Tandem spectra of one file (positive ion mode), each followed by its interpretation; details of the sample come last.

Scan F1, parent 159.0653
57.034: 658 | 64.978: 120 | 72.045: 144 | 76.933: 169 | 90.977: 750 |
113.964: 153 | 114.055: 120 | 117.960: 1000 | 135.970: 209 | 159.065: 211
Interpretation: Ion formula probably C7H11O4+. RT = 239 s

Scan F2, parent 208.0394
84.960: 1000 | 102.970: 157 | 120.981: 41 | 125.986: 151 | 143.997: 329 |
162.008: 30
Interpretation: Reads as calcium adduct ion (CaC7H10N3O2+). (p = 0.80). RT = 240 s

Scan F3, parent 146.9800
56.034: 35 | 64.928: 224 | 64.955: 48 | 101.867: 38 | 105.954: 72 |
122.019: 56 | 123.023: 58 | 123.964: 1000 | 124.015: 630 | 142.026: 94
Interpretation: Likely inorganic or metal-containing ion. A better scan would help confirm this. (p = 0.76). RT = 242 s

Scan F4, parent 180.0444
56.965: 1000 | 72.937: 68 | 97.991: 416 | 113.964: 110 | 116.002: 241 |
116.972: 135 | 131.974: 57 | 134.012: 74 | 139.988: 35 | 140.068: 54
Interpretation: Reads as calcium adduct ion (CaC6H10N3O+). (p = 0.94). RT = 244 s

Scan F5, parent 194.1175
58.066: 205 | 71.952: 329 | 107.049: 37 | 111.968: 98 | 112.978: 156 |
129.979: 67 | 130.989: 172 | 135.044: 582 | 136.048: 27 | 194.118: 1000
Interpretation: C11H16NO2+; most likely C11H16NO2 as [M]+. No structure assigned. RT = 245 s

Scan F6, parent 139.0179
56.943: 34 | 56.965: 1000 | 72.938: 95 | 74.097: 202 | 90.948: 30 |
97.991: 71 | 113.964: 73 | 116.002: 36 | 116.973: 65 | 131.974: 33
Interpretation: Likely inorganic or metal-containing ion. (p = 0.80). RT = 246 s

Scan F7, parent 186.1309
65.033: 61 | 74.097: 259 = C4H12N+ (C6H8S lost) | 83.086: 230 = C6H11+ (C4H9NS lost) | 88.022: 1000 = C3H6NS+ (C7H14 lost) | 130.123: 60
Interpretation: C10H20NS+; most likely C10H19NS as [M+H]+. No structure assigned. (p = 0.89). RT = 247 s

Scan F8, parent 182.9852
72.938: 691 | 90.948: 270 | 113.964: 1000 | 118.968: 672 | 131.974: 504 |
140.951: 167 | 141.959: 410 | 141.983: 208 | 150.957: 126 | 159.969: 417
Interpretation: Likely inorganic or metal-containing ion. (p = 0.80). RT = 248 s

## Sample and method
Instrument: Q Exactive
Study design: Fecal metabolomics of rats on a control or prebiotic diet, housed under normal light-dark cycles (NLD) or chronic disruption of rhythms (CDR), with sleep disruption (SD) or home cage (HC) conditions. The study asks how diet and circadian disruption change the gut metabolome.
Run type: blank
Data set: ONR Primary - Rat - fecal
Tags: ONR, Stool, metabolomics, sleep, GNPS
